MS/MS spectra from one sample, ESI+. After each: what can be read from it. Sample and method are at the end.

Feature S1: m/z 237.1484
97.065 16 C6H9O+
115.076 100 C6H11O2+
123.081 15
137.096 3
146.060 21
179.070 6 C10H11O3+
179.106 4 C11H15O2+
193.122 19 C12H17O2+
237.149 11 C14H21O3+ (precursor)
Call: C14H21O3+; most likely C14H20O3 as [M+H]+. No structure assigned. Elutes at 60 s.

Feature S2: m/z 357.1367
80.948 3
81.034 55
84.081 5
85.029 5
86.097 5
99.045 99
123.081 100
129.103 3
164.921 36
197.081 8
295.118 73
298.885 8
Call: Low-mass fragments fit 99.045 C5H7O2+, 81.034 C5H5O+. Elutes at 50 s.

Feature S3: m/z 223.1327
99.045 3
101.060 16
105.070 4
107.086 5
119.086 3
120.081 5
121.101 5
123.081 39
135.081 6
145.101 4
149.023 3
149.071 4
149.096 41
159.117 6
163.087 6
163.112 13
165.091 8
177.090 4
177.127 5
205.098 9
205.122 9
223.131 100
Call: Mass differences fit H2O to 205.122, CH2O2 to 177.127, C2H4O2 to 163.112, CH2O2 + H2O to 159.117. Ranked ion formulas (unconfirmed): C13H19O3+ (score 0.94, explains 57%). If C13H19O3+: assigned ions: 205.122 C13H17O2+, 177.127 C12H17O+, 165.091 C10H13O2+, 163.112 C11H15O+, 159.117 C12H15+, 145.101 C11H13+, 119.086 C9H11+, 107.086 C8H11+, 105.070 C8H9+, 101.060 C5H9O2+, 99.045 C5H7O2+. Elutes at 88 s.

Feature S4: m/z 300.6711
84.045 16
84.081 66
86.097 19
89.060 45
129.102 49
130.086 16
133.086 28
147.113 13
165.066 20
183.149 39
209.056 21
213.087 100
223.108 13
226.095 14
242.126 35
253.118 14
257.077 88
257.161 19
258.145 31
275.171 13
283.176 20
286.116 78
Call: Low-mass fragments fit 89.060 C4H9O2+, 86.097 C5H12N+, 84.081 C5H10N+, 84.045 C4H6NO+. Elutes at 59 s.

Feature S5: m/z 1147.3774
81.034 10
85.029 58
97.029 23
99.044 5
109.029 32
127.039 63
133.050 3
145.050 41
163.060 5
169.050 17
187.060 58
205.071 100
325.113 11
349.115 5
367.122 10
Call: Low-mass fragments fit 127.039 C6H7O3+, 109.029 C6H5O2+, 97.029 C5H5O2+, 85.029 C4H5O2+, 81.034 C5H5O+. Elutes at 116 s.

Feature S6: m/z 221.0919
99.045 20 C5H7O2+
122.058 3
123.081 12
130.065 20 C9H8N+
132.045 7 C8H6NO+
157.076 9 C10H9N2+
158.060 34 C10H8NO+
161.096 3
175.087 100 C10H11N2O+
204.066 4
221.092 28 C11H13N2O3+ (precursor)
Call: [M+H]+ of C11H12N2O3; best candidate, uncertain: Oxindolylalanine, NC(CC1C(=O)Nc2ccccc21)C(=O)O. Elutes at 87 s.
Possible structures for C11H12N2O3 [M+H]+ (probability): Oxindolylalanine, NC(CC1C(=O)Nc2ccccc21)C(=O)O 63% | O=C(O)C1CC2c3ccccc3NOC2N1 4% | 2-(3-amino-2-oxo-3,4-dihydro-1H-quinolin-4-yl)acetic acid, NC1C(=O)Nc2ccccc2C1CC(=O)O 4% | O=C(O)C1CC2(O)c3ccccc3NC2N1 3% | none of these 26%

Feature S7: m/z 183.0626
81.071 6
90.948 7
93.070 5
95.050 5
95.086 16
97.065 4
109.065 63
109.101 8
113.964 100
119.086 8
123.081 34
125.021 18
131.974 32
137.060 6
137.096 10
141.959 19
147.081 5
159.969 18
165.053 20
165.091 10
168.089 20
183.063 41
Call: C7H12NaO4+; most likely C7H12O4 as [M+Na]+. No structure assigned. Much of the strong signal is not assigned to this ion. Elutes at 87 s.

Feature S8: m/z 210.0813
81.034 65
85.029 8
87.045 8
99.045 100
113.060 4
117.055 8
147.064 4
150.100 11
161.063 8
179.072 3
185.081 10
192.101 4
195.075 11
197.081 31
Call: Low-mass fragments fit 117.055 C5H9O3+, 87.045 C4H7O2+. Elutes at 95 s.

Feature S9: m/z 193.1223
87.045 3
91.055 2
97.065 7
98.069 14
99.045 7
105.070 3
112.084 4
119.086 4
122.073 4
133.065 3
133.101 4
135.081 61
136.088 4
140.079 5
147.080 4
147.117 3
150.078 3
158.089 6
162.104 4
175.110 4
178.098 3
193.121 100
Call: Ranked ion formulas (unconfirmed): C12H17O2+ (score 0.91, explains 59%). If C12H17O2+: assigned ions: 147.080 C10H11O+, 133.065 C9H9O+, 119.086 C9H11+, 105.070 C8H9+, 99.045 C5H7O2+, 97.065 C6H9O+, 87.045 C4H7O2+. Elutes at 101 s.

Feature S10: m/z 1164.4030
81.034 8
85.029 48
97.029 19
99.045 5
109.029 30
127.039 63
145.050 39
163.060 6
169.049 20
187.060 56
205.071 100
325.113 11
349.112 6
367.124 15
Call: Low-mass fragments fit 127.039 C6H7O3+, 109.029 C6H5O2+, 99.045 C5H7O2+, 97.029 C5H5O2+, 85.029 C4H5O2+, 81.034 C5H5O+. Elutes at 117 s.

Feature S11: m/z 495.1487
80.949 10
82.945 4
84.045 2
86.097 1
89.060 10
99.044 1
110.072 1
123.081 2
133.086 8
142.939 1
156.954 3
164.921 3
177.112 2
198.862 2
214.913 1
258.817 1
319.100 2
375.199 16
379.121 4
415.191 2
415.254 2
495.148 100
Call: Low-mass fragments fit 110.072 C5H8N3+, 99.044 C5H7O2+, 89.060 C4H9O2+, 86.097 C5H12N+, 84.045 C4H6NO+. Elutes at 47 s.

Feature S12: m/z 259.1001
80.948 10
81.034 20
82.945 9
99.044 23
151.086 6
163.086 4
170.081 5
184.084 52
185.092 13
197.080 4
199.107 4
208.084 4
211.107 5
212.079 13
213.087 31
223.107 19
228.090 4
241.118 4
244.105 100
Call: Low-mass fragments fit 99.044 C5H7O2+, 81.034 C5H5O+. Elutes at 47 s.

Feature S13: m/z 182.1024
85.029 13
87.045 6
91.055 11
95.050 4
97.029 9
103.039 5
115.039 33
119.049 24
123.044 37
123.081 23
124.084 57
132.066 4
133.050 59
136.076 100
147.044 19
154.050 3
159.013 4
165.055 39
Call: C6H16NO5+; most likely C6H12O5 as [M+NH4]+. No structure assigned. Much of the strong signal is not assigned to this ion. Elutes at 54 s.

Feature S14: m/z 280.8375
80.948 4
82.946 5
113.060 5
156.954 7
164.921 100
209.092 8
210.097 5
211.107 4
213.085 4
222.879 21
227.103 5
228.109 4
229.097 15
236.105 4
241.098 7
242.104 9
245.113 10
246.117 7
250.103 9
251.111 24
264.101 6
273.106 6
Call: Reads as inorganic or metal-containing ion. A better scan would help confirm this. Elutes at 37 s.

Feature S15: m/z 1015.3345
81.034 9 C5H5O+
85.029 53 C4H5O2+
97.029 17 C5H5O2+
99.044 5 C5H7O2+
109.029 34 C6H5O2+
127.039 67 C6H7O3+
145.050 39 C6H9O4+
163.060 5 C6H11O5+
169.049 20 C8H9O4+
187.060 58 C8H11O5+
205.071 100 C8H13O6+
271.081 3
325.113 8
349.113 3
367.123 7
Call: Best ion formula, uncertain: C38H63O31+. Class: Organooxygen compounds. Elutes at 117 s.

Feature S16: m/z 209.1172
87.045 8 C4H7O2+
89.060 2
94.066 18
99.008 2 C4H3O3+
103.039 7 C4H7O3+
109.065 3 C7H9O+
118.065 3
120.045 5
122.073 5 C8H10O+•
123.081 3
135.081 8
136.076 8
136.088 2
146.060 14
149.096 47
150.055 6
151.075 19 C9H11O2+
163.097 2
174.055 9
191.104 2
192.065 12
209.117 100 C12H17O3+ (precursor)
Call: Best ion formula, uncertain: C12H17O3+. Elutes at 59 s.

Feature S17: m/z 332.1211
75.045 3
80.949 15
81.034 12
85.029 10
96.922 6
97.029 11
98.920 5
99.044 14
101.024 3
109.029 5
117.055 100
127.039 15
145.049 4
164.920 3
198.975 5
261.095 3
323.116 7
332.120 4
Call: Low-mass fragments fit 127.039 C6H7O3+, 117.055 C5H9O3+, 99.044 C5H7O2+, 97.029 C5H5O2+, 85.029 C4H5O2+, 81.034 C5H5O+. Elutes at 35 s.

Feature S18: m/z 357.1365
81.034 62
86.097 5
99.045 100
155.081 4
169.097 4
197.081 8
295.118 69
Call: Low-mass fragments fit 99.045 C5H7O2+, 81.034 C5H5O+. Elutes at 123 s.

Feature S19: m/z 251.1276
101.060 26 C5H9O2+
115.076 1
122.073 4
123.081 38
129.091 1
135.081 2
146.060 2
147.080 1
162.104 2
163.112 1
191.106 2 C12H15O2+
193.086 5 C11H13O3+
193.122 1
205.122 3
233.117 3 C14H17O3+
251.127 100 C14H19O4+ (precursor)
Call: C14H19O4+; most likely C14H18O4 as [M+H]+. No structure assigned. Elutes at 96 s.

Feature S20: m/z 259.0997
81.034 100 C5H5O+
86.097 3
99.045 52 C5H7O2+
197.081 74 C10H13O4+
Call: Best ion formula, uncertain: C12H19O4S+. This ion alone may not settle the call. Elutes at 120 s.

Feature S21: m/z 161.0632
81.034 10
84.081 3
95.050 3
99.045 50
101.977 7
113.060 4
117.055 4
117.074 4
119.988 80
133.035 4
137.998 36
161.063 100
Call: Ion formula C7H13O2S+; adduct and structure open. This ion alone may not settle the call. Elutes at 39 s.

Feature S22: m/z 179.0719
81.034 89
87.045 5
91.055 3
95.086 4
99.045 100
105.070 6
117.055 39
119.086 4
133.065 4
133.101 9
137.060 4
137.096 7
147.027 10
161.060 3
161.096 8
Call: Low-mass fragments fit 105.070 C8H9+, 99.045 C5H7O2+, 81.034 C5H5O+. Elutes at 107 s.

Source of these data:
Source given for the study: environmental samples
MS platform: Q Exactive
Extract: PPL solid-phase extraction
Material: seawater dissolved organic matter
Project: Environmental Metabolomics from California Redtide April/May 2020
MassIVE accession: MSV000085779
